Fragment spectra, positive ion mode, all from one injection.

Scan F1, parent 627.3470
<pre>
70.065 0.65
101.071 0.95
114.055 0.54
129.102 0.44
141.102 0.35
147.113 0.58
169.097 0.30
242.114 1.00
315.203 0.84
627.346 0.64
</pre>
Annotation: Small ions: 169.097 C8H13N2O2+, 147.113 C6H15N2O2+, 129.102 C6H13N2O+, 114.055 C5H8NO2+, 101.071 C4H9N2O+, 70.065 C4H8N+. Formula: undetermined. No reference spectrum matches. Elutes at 24 s.

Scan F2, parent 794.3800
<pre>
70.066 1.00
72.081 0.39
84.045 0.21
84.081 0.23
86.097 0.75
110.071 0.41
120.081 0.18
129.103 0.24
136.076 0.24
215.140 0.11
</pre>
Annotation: Small ions: 136.076 C8H10NO+, 129.103 C6H13N2O+, 120.081 C8H10N+, 110.071 C5H8N3+, 86.097 C5H12N+, 84.081 C5H10N+, 84.045 C4H6NO+, 72.081 C4H10N+, 70.066 C4H8N+. Formula: undetermined. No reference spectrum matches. Elutes at 215 s.

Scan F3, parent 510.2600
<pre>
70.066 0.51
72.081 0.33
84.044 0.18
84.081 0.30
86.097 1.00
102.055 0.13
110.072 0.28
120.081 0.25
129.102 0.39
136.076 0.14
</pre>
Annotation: Small ions: 136.076 C8H10NO+, 120.081 C8H10N+, 110.072 C5H8N3+, 102.055 C4H8NO2+, 86.097 C5H12N+, 84.081 C5H10N+, 84.044 C4H6NO+, 72.081 C4H10N+, 70.066 C4H8N+. Candidate ion formulas, none certain: C28H36N3O6+ (score 0.40, explains 96%). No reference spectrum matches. Elutes at 218 s.

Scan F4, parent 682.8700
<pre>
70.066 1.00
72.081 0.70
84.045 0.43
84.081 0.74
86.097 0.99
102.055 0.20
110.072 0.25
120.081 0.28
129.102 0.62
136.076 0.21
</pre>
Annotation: Small ions: 136.076 C8H10NO+, 129.102 C6H13N2O+, 120.081 C8H10N+, 110.072 C5H8N3+, 102.055 C4H8NO2+, 86.097 C5H12N+, 84.081 C5H10N+, 84.045 C4H6NO+, 72.081 C4H10N+, 70.066 C4H8N+. Formula: undetermined. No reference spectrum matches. Elutes at 230 s.

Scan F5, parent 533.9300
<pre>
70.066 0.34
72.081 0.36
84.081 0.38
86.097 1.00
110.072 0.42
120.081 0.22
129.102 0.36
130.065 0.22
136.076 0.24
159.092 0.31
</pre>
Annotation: Small ions: 159.092 C10H11N2+, 136.076 C8H10NO+, 130.065 C9H8N+, 129.102 C6H13N2O+, 120.081 C8H10N+, 110.072 C5H8N3+, 86.097 C5H12N+, 84.081 C5H10N+, 72.081 C4H10N+, 70.066 C4H8N+. Formula: undetermined. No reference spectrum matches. Elutes at 239 s.

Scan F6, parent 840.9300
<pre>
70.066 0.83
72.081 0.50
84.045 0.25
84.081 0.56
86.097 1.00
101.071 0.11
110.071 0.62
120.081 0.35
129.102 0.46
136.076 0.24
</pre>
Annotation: Small ions: 136.076 C8H10NO+, 129.102 C6H13N2O+, 120.081 C8H10N+, 110.071 C5H8N3+, 101.071 C4H9N2O+, 86.097 C5H12N+, 84.081 C5H10N+, 84.045 C4H6NO+, 72.081 C4H10N+, 70.066 C4H8N+. Formula: undetermined. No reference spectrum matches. Elutes at 240 s.

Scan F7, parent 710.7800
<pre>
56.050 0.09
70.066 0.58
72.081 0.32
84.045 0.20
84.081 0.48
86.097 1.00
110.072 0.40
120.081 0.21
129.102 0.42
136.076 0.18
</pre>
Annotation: Small ions: 136.076 C8H10NO+, 129.102 C6H13N2O+, 120.081 C8H10N+, 110.072 C5H8N3+, 86.097 C5H12N+, 84.081 C5H10N+, 84.045 C4H6NO+, 72.081 C4H10N+, 70.066 C4H8N+, 56.050 C3H6N+. Formula: undetermined. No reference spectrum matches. Elutes at 247 s.

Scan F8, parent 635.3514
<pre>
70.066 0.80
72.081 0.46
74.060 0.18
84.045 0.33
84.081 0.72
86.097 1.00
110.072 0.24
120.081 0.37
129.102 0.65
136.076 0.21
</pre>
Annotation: Small ions: 136.076 C8H10NO+, 129.102 C6H13N2O+, 120.081 C8H10N+, 110.072 C5H8N3+, 86.097 C5H12N+, 84.081 C5H10N+, 84.045 C4H6NO+, 74.060 C3H8NO+, 72.081 C4H10N+, 70.066 C4H8N+. Formula: undetermined. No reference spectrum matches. Elutes at 250 s.

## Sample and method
Species: Mus musculus
Mass spectrometer: Q Exactive
This injection: material: colon; method: reverse phase C18, positive ESI, Q Exactive; extract: methanol-water (1:1)
Title: ABX 3D Mouse Plates 1-16
Keywords: 3DMouse
